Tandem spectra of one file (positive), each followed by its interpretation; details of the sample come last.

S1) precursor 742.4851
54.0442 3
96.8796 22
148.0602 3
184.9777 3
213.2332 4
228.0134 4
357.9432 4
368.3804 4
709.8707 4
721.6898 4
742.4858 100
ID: Best ion formula, uncertain: C38H73KNO10+. This ion alone may not settle the call. RT = 694 s

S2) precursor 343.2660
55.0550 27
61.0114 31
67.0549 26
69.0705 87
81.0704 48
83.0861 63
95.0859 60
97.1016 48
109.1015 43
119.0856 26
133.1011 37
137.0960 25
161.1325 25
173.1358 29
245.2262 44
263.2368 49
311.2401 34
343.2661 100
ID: Best ion formula, uncertain: C20H39O2S+. RT = 697 s.
Peak formulas, by exact mass: 343.2661: C20H39O2S+ (precursor) | 311.2401: C19H35OS+ | 263.2368: C18H31O+ | 245.2262: C18H29+ | 173.1358: C10H21S+ | 161.1325: C12H17+ | 137.0960: C9H13O+ | 133.1011: C10H13+ | 119.0856: C9H11+ | 109.1015: C8H13+ | 97.1016: C7H13+ | 95.0859: C7H11+ | 83.0861: C6H11+ | 81.0704: C6H9+ | 69.0705: C5H9+ | 67.0549: C5H7+ | 61.0114: C2H5S+ | 55.0550: C4H7+

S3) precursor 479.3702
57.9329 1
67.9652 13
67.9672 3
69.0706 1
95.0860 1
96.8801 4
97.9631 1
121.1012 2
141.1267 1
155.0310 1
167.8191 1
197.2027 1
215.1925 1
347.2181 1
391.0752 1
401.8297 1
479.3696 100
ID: By mass alone: 121.1012 C9H13+, 95.0860 C7H11+. RT = 702 s

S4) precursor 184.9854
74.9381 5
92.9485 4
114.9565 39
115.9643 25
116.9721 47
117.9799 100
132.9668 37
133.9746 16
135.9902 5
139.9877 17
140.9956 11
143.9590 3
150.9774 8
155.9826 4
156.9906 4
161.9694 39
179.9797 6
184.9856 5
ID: Likely inorganic or metal-containing ion. RT = 706 s

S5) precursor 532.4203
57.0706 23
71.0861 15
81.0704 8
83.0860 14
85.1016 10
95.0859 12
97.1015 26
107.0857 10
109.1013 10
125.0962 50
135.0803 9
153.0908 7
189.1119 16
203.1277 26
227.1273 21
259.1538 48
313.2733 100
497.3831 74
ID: The ion is C29H58NO7+. Likely class: Glycerolipids. RT = 706 s.
Peak formulas, by exact mass: 259.1538: C13H23O5+ | 227.1273: C12H19O4+ | 203.1277: C10H19O4+ | 189.1119: C9H17O4+ | 153.0908: C9H13O2+ | 135.0803: C9H11O+ | 125.0962: C8H13O+ | 109.1013: C8H13+ | 107.0857: C8H11+ | 97.1015: C7H13+ | 95.0859: C7H11+ | 85.1016: C6H13+ | 83.0860: C6H11+ | 81.0704: C6H9+ | 71.0861: C5H11+ | 57.0706: C4H9+

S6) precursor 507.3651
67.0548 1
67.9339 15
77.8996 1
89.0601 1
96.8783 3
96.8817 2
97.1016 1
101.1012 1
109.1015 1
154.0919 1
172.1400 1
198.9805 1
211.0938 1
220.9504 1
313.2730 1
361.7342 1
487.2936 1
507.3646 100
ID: By mass alone: 109.1015 C8H13+, 97.1016 C7H13+, 89.0601 C4H9O2+, 67.0548 C5H7+. RT = 707 s

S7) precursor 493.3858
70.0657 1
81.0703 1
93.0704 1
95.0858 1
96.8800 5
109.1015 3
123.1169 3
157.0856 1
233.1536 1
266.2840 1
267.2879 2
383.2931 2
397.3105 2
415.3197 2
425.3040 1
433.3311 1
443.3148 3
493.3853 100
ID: By mass alone: 123.1169 C9H15+, 109.1015 C8H13+, 95.0858 C7H11+, 93.0704 C7H9+, 81.0703 C6H9+, 70.0657 C4H8N+. RT = 707 s

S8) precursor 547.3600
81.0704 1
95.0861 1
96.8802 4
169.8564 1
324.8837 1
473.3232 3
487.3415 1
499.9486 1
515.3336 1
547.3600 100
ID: Best ion formula, uncertain: C30H52NaO7+. RT = 708 s

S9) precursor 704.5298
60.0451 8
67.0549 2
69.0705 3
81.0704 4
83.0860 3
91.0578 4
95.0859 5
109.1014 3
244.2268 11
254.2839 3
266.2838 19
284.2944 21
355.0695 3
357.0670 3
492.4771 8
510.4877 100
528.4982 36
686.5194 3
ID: [M+H]+ of C38H73NO10; a weak lead is Alpha-Galactouronosylceramide II, CCCCCCCCCCCCCCCC(O)C(COC1OC(C(=O)O)C(O)C(O)C1O)NC(=O)C(O)CCCCCCCCCCCC or something close to it. Likely class: Sphingolipids. RT = 710 s.
Structure candidates for C38H73NO10 [M+H]+, most likely first: Alpha-Galactouronosylceramide II, CCCCCCCCCCCCCCCC(O)C(COC1OC(C(=O)O)C(O)C(O)C1O)NC(=O)C(O)CCCCCCCCCCCC, p=0.53 | none of these, p=0.47
Peak formulas, by exact mass: 528.4982: C32H66NO4+ | 510.4877: C32H64NO3+ | 492.4771: C32H62NO2+ | 266.2838: C18H36N+ | 244.2268: C14H30NO2+ | 95.0859: C7H11+ | 81.0704: C6H9+ | 60.0451: C2H6NO+

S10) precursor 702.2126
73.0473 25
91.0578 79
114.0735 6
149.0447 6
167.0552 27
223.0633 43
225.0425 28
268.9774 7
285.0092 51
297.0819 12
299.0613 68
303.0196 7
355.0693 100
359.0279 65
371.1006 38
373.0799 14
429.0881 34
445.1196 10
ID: Likely siloxane background ion. RT = 711 s

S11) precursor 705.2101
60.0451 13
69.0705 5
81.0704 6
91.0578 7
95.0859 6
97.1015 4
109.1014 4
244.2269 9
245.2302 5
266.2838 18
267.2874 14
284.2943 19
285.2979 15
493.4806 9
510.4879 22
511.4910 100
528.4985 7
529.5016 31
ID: By mass alone: 95.0859 C7H11+, 81.0704 C6H9+. RT = 713 s

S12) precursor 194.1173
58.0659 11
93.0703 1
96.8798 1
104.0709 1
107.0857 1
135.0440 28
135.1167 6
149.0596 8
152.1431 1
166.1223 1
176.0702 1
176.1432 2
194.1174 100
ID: [M]+ of C11H16NO2; a weak lead is (4-carboxyphenyl)methyl-trimethylazanium, C[N+](C)(C)Cc1ccc(C(=O)O)cc1 or something close to it. RT = 721 s.
Structure candidates for C11H16NO2 [M]+, most likely first: (4-carboxyphenyl)methyl-trimethylazanium, C[N+](C)(C)Cc1ccc(C(=O)O)cc1, p=0.33 | (3-carboxyphenyl)methyl-trimethylazanium, C[N+](C)(C)Cc1cccc(C(=O)O)c1, p=0.06 | none of these, p=0.61
Peak formulas, by exact mass: 194.1174: C11H16NO2+ (precursor) | 149.0596: C9H9O2+ | 135.1167: C10H15+ | 135.0440: C8H7O2+ | 58.0659: C3H8N+

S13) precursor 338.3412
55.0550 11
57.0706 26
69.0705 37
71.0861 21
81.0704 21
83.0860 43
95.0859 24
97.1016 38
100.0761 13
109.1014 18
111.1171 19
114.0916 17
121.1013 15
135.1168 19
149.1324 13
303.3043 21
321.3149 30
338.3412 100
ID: Likely formula C22H43NO ([M+H]+, ion C22H44NO+). Likely class: Fatty Acyls. RT = 722 s.
Peak formulas, by exact mass: 338.3412: C22H44NO+ (precursor) | 303.3043: C22H39+ | 149.1324: C11H17+ | 135.1168: C10H15+ | 121.1013: C9H13+ | 114.0916: C6H12NO+ | 111.1171: C8H15+ | 109.1014: C8H13+ | 100.0761: C5H10NO+ | 97.1016: C7H13+ | 95.0859: C7H11+ | 83.0860: C6H11+ | 81.0704: C6H9+ | 71.0861: C5H11+ | 69.0705: C5H9+ | 57.0706: C4H9+ | 55.0550: C4H7+

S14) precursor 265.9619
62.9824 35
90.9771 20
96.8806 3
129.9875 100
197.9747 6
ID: Likely inorganic or metal-containing ion. RT = 723 s

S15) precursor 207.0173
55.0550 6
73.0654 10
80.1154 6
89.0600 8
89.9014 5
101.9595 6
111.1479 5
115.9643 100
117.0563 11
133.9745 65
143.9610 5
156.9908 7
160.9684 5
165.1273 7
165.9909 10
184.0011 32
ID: Likely inorganic or metal-containing ion. This scan alone may not settle the call. RT = 729 s

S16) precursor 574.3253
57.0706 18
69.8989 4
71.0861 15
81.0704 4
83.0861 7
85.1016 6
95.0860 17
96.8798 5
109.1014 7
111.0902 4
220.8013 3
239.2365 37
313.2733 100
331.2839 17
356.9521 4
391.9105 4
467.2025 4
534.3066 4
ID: The ion is C25H52NO11S+. RT = 730 s

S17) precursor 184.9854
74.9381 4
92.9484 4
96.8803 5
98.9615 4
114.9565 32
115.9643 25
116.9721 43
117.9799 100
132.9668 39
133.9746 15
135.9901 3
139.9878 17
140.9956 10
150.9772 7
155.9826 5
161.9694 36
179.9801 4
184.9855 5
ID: Likely inorganic or metal-containing ion. RT = 733 s

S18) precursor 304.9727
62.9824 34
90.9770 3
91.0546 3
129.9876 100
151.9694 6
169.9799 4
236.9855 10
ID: Likely inorganic or metal-containing ion. RT = 734 s

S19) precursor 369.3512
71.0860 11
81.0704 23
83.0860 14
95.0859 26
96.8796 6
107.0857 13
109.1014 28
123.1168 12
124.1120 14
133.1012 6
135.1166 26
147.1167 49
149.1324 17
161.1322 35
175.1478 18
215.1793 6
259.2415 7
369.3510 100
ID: [M+H-2H2O]+ of C27H48O2; a weak lead is 5-beta-cholestan-3-beta,6-beta-diol, CC(C)CCCC(C)C1CCC2C3CC(O)C4CC(O)CCC4(C)C3CCC12C or something close to it. Likely class: Steroids and steroid derivatives. RT = 735 s.
Structure candidates, most likely first: Cholesterol, CC(C)CCCC(C)C1CCC2C3CC=C4CC(O)CCC4(C)C3CCC12C as [M+H-H2O]+, p=0.30 | 5-beta-cholestan-3-beta,6-beta-diol, CC(C)CCCC(C)C1CCC2C3CC(O)C4CC(O)CCC4(C)C3CCC12C as [M+H-2H2O]+, p=0.05 | none of these, p=0.65
Peak formulas, by exact mass: 369.3510: C27H45+ (precursor) | 215.1793: C16H23+ | 175.1478: C13H19+ | 161.1322: C12H17+ | 149.1324: C11H17+ | 147.1167: C11H15+ | 135.1166: C10H15+ | 133.1012: C10H13+ | 123.1168: C9H15+ | 109.1014: C8H13+ | 107.0857: C8H11+ | 95.0859: C7H11+ | 83.0860: C6H11+ | 81.0704: C6H9+ | 71.0860: C5H11+

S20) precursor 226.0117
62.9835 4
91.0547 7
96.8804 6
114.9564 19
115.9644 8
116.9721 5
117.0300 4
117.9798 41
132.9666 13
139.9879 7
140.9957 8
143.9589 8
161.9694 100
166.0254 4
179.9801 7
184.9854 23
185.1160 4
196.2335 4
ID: Likely inorganic or metal-containing ion. RT = 737 s

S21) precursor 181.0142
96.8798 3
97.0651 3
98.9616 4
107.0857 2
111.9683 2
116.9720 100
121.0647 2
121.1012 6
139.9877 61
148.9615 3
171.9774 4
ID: Likely inorganic or metal-containing ion. RT = 738 s

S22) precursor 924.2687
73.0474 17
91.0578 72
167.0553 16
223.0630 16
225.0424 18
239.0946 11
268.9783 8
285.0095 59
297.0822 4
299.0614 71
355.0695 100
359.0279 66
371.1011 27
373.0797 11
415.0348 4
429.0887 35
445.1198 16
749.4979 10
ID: Likely siloxane background ion. RT = 741 s

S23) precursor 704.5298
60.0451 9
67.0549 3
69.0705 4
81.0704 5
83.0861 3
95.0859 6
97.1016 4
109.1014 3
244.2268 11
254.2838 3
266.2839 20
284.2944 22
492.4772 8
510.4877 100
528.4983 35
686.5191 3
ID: [M+H]+ of C38H73NO10; a weak lead is Alpha-Galactouronosylceramide II, CCCCCCCCCCCCCCCC(O)C(COC1OC(C(=O)O)C(O)C(O)C1O)NC(=O)C(O)CCCCCCCCCCCC or something close to it. Likely class: Sphingolipids. RT = 743 s.
Structure candidates for C38H73NO10 [M+H]+, most likely first: Alpha-Galactouronosylceramide II, CCCCCCCCCCCCCCCC(O)C(COC1OC(C(=O)O)C(O)C(O)C1O)NC(=O)C(O)CCCCCCCCCCCC, p=0.70 | none of these, p=0.30
Peak formulas, by exact mass: 528.4983: C32H66NO4+ | 510.4877: C32H64NO3+ | 492.4772: C32H62NO2+ | 266.2839: C18H36N+ | 244.2268: C14H30NO2+ | 95.0859: C7H11+ | 81.0704: C6H9+ | 60.0451: C2H6NO+

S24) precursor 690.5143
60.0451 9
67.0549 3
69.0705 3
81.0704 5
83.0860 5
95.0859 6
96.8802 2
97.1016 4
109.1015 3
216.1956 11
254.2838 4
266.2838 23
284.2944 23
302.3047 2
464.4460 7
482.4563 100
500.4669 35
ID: The ion is C37H72NO10+. RT = 744 s

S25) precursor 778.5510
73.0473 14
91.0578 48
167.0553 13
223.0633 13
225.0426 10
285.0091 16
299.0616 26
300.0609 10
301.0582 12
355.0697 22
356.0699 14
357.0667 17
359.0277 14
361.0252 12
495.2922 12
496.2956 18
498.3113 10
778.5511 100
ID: Unassigned. RT = 755 s

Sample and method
Source given for the study: environmental samples
MS platform: QExactive+
Sample: treatment: DOM plus low algal extract (5 ug); material: seawater DOM extract (SPE PPL) mixed with algal extract
Study: DOM LCMS Interlab Ring Trial - Lab 9
Keywords: Interlab DOM LCMS ring trial
